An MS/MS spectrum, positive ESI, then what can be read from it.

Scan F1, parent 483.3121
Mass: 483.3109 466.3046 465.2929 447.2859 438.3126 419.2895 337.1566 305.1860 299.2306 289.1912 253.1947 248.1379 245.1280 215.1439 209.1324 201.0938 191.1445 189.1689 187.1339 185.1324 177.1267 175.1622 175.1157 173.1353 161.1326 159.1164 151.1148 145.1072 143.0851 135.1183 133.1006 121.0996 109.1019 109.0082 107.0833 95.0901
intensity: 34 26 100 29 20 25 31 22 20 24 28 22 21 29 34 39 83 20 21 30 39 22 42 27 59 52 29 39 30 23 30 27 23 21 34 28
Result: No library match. No confident formula. Low-mass fragments fit 161.1326 C12H17+, 109.1019 C8H13+. RT = 281 s

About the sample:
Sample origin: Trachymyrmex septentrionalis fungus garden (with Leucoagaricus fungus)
MS platform: maXis
Extract: dichloromethane-methanol 2:1
Latitude and longitude as deposited: 34.68 N, 78.60 W
Health: healthy
Material: fungus garden
Setting: North Carolina (colony collection site)
Method: UPLC C18 reversed phase, maXis Q-TOF, ESI positive
Data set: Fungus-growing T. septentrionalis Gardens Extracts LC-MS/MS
